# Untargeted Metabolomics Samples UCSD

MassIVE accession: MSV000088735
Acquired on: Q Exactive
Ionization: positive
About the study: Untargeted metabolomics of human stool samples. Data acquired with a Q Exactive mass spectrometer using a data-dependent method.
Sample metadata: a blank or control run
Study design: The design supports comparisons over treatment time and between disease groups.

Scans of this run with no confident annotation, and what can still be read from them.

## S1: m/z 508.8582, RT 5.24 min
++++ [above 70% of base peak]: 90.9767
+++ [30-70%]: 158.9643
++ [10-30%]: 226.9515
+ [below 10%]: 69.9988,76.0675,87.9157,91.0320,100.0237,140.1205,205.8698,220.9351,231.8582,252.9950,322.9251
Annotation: Likely inorganic or metal-containing ion. Confidence 0.80.

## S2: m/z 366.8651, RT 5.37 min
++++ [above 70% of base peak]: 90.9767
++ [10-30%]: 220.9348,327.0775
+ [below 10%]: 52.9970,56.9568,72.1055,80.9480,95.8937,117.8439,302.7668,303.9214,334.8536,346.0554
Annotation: Likely inorganic or metal-containing ion. Confidence 0.80.

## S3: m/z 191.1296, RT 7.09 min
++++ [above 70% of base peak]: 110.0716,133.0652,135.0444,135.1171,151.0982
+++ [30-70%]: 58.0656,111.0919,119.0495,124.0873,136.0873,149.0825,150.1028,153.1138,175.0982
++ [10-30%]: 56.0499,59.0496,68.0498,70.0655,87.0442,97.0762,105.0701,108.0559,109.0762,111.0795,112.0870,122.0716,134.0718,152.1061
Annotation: Best ion formula, uncertain: C10H15N4+. The call may need more than this one scan. Confidence 0.78.
Assigned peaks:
56.0499 C3H6N+
58.0656 C3H8N+
68.0498 C4H6N+
70.0655 C4H8N+
97.0762 C5H9N2+ loss of C5H6N2
105.0701 C8H9+ loss of C2H6N4
108.0559 C5H6N3+ loss of C5H9N
109.0762 C6H9N2+ loss of C4H6N2
110.0716 C5H8N3+ loss of C5H7N
111.0919 C6H11N2+ loss of C4H4N2
112.0870 C5H10N3+ loss of C5H5N
122.0716 C6H8N3+ loss of C4H7N
124.0873 C6H10N3+ loss of C4H5N
134.0718 C7H8N3+ loss of C3H7N
136.0873 C7H10N3+ loss of C3H5N
149.0825 C7H9N4+ loss of C3H6
150.1028 C8H12N3+ loss of C2H3N
151.0982 C7H11N4+ loss of C3H4
152.1061 C7H12N4+•
153.1138 C7H13N4+ loss of C3H2
175.0982 C9H11N4+ loss of CH4

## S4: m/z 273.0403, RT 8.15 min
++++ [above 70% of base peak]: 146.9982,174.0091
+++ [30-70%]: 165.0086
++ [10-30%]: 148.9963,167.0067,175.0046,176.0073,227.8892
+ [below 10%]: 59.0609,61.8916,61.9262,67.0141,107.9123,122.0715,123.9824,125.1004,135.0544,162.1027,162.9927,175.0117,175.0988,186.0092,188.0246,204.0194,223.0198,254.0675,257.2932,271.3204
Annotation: Unassigned.

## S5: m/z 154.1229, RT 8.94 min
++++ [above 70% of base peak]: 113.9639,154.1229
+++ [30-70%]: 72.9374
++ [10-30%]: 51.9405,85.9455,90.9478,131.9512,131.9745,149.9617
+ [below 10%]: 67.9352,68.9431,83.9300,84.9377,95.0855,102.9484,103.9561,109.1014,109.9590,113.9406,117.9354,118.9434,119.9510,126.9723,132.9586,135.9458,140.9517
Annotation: Likely inorganic or metal-containing ion. Confidence 0.80.
